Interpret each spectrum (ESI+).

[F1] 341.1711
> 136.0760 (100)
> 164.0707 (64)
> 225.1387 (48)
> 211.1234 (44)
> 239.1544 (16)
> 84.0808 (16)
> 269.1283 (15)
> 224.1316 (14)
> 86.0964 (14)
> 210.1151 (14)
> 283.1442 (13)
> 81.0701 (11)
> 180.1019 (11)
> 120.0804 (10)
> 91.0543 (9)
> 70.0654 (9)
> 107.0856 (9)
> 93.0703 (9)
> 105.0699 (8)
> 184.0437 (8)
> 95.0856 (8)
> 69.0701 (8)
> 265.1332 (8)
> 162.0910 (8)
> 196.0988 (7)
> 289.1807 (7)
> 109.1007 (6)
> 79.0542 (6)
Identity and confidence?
Candidate ion formulas, none certain: C16H25N2O6+ (88% of fragment height). By mass alone: 136.0760 C8H10NO+, 120.0804 C8H10N+, 109.1007 C8H13+, 107.0856 C8H11+, 105.0699 C8H9+, 95.0856 C7H11+, 93.0703 C7H9+, 91.0543 C7H7+, 86.0964 C5H12N+, 84.0808 C5H10N+, 81.0701 C6H9+, 79.0542 C6H7+, 70.0654 C4H8N+, 69.0701 C5H9+. Possible markers: 136.0760 (tyrosine immonium), 84.0808 (lysine or pipecolate immonium). Elutes at 4.8 min.

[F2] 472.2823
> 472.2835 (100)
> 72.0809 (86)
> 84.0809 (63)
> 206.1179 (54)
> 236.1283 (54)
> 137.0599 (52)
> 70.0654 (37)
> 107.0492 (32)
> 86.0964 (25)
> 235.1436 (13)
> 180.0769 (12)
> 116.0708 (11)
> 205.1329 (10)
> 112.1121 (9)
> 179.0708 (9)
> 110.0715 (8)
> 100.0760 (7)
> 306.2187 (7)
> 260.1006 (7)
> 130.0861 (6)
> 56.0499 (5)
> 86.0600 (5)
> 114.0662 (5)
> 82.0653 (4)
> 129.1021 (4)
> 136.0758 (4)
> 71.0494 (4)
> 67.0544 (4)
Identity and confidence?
C26H38N3O5+; most likely C26H37N3O5 as [M+H]+. No structure assigned. Class: Phenols. Confidence 0.89. Elutes at 3.9 min.
Peaks:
- 56.0499 = C3H6N+
- 67.0544 = C5H7+
- 70.0654 = C4H8N+
- 71.0494 = C4H7O+
- 72.0809 = C4H10N+
- 82.0653 = C5H8N+
- 84.0809 = C5H10N+
- 86.0600 = C4H8NO+
- 86.0964 = C5H12N+
- 100.0760 = C5H10NO+
- 107.0492 = C7H7O+
- 110.0715 = C5H8N3+
- 112.1121 = C7H14N+
- 114.0662 = C4H8N3O+
- 116.0708 = C5H10NO2+
- 129.1021 = C6H13N2O+
- 130.0861 = C6H12NO2+
- 136.0758 = C8H10NO+
- 137.0599 = C8H9O2+
- 179.0708 = C10H11O3+
- 180.0769 = C8H10N3O2+
- 205.1329 = C12H17N2O+
- 206.1179 = C12H16NO2+
- 235.1436 = C13H19N2O2+
- 236.1283 = C13H18NO3+
- 306.2187 = C17H28N3O2+
- 472.2835 = precursor
Ranked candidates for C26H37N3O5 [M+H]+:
- COc1cc(CCC(=O)NCCCN(CCCCN)C(=O)CCc2ccc(O)cc2)ccc1O (in silico) 0.12
- COc1cc(CCC(=O)N(CCCCN)CCCNC(=O)CCc2ccc(O)cc2)ccc1O (in silico) 0.05
- other 0.83

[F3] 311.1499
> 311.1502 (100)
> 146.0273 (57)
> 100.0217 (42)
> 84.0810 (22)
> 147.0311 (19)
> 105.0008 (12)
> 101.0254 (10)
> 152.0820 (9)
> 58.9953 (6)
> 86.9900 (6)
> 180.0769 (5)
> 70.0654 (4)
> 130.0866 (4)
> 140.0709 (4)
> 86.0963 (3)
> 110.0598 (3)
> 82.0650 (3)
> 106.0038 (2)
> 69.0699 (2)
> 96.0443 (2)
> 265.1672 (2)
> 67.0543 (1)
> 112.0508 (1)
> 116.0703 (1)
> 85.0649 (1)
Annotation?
By mass alone: 152.0820 C7H10N3O+, 140.0709 C7H10NO2+, 130.0866 C6H12NO2+, 86.0963 C5H12N+, 84.0810 C5H10N+, 82.0650 C5H8N+, 70.0654 C4H8N+. Possible markers: 84.0810 (lysine or pipecolate immonium). Elutes at 3.4 min.

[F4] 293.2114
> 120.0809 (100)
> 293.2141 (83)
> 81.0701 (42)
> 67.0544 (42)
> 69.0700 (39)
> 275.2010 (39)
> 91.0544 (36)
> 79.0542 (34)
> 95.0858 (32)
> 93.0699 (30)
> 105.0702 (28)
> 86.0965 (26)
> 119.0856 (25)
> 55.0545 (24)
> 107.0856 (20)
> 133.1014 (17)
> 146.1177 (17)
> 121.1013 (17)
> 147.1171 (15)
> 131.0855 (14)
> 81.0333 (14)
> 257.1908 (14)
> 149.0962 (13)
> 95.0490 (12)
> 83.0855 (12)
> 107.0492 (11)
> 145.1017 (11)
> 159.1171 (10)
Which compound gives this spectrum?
Neutral losses: H2O to 275.2010, 2 H2O to 257.1908. By mass alone: 159.1171 C12H15+, 149.0962 C10H13O+, 147.1171 C11H15+, 145.1017 C11H13+, 133.1014 C10H13+, 131.0855 C10H11+, 121.1013 C9H13+, 119.0856 C9H11+, 107.0856 C8H11+, 107.0492 C7H7O+, 105.0702 C8H9+, 95.0858 C7H11+, 95.0490 C6H7O+, 93.0699 C7H9+, 91.0544 C7H7+, 86.0965 C5H12N+, 83.0855 C6H11+, 81.0701 C6H9+, 81.0333 C5H5O+, 79.0542 C6H7+, 69.0700 C5H9+, 67.0544 C5H7+, 55.0545 C4H7+. Possible markers: 91.0544 (benzyl or tropylium), 86.0965 (leucine or isoleucine immonium). Elutes at 4.5 min.

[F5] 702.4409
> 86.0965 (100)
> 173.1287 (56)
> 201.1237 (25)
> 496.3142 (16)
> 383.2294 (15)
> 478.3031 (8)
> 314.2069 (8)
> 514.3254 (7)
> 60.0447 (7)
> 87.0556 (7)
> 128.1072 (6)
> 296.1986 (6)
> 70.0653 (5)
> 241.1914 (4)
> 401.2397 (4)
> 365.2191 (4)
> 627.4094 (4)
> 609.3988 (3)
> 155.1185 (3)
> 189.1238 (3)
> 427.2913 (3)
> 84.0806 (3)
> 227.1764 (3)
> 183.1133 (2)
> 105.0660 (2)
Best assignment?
By mass alone: 173.1287 C8H17N2O2+, 128.1072 C7H14NO+, 87.0556 C3H7N2O+, 86.0965 C5H12N+, 60.0447 C2H6NO+. Possible markers: 86.0965 (leucine or isoleucine immonium). Elutes at 4.9 min.

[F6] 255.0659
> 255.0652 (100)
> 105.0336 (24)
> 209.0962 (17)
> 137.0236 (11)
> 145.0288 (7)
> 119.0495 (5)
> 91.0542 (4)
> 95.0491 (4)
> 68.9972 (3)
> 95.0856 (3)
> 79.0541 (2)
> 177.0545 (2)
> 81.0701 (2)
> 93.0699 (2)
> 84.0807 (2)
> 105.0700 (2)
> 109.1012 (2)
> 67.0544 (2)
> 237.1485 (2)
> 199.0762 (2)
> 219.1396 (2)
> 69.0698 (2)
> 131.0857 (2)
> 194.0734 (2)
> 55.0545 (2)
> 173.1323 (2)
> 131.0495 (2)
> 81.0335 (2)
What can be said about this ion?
C15H11O4+; most likely C15H10O4 as [M+H]+. No structure assigned. Confidence 0.99. Elutes at 4.5 min.
Peaks:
- 68.9972 = C3HO2+
- 81.0335 = C5H5O+
- 91.0542 = C7H7+
- 105.0336 = C7H5O+
- 119.0495 = C8H7O+
- 131.0495 = C9H7O+
- 137.0236 = C7H5O3+
- 145.0288 = C9H5O2+
- 199.0762 = C13H11O2+
- 255.0652 = precursor
Ranked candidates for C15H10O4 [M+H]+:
- 7,4'-Dihydroxyflavone, O=c1cc(-c2ccc(O)cc2)oc2cc(O)ccc12 0.10
- other 0.90

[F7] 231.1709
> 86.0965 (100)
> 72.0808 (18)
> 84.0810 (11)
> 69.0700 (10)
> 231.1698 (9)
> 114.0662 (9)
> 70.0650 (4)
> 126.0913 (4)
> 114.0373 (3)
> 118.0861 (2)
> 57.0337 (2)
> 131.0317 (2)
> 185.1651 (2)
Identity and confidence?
[M+H]+ of C11H22N2O3; a weak lead is H-Ile-Val-OH, CCC(C)C(N)C(=O)NC(C(=O)O)C(C)C or something close to it. Class: Carboxylic acids and derivatives. Confidence 0.51. Elutes at 2.7 min.
Peaks:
- 69.0700 = C5H9+
- 70.0650 = C4H8N+
- 72.0808 = C4H10N+
- 84.0810 = C5H10N+
- 86.0965 = C5H12N+
- 126.0913 = C7H12NO+
- 231.1698 = precursor
Ranked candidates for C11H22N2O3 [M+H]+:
- H-Ile-Val-OH, CCC(C)C(N)C(=O)NC(C(=O)O)C(C)C 0.51
- Leucylvaline, CC(C)CC(N)C(=O)NC(C(=O)O)C(C)C 0.06
- other 0.43

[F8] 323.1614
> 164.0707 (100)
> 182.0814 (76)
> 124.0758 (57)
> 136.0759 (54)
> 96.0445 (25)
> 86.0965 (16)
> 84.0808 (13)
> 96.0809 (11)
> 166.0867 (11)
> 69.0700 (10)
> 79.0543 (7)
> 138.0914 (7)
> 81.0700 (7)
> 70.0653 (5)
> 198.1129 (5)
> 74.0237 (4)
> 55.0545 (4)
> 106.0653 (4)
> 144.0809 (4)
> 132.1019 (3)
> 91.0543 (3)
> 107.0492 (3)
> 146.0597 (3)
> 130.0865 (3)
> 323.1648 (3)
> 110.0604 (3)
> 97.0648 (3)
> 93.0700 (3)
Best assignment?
Candidate ion formulas, none certain: C16H23N2O5+ (100% of fragment height). The first would be C16H22N2O5 as [M+H]+. Assuming C16H23N2O5+: fragment formulas: 198.1129 C10H16NO3+, 182.0814 C9H12NO3+, 166.0867 C9H12NO2+, 164.0707 C9H10NO2+, 138.0914 C8H12NO+, 136.0759 C8H10NO+, 124.0758 C7H10NO+, 96.0809 C6H10N+, 96.0445 C5H6NO+, 86.0965 C5H12N+, 84.0808 C5H10N+, 81.0700 C6H9+, 79.0543 C6H7+, 74.0237 C2H4NO2+, 70.0653 C4H8N+, 69.0700 C5H9+, 55.0545 C4H7+. Elutes at 4.1 min.

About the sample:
Organism: Mus musculus
Acquired on: Q Exactive
Run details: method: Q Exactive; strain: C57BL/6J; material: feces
Project: Hyperglycemic Gut Antibiotic Resilience
MassIVE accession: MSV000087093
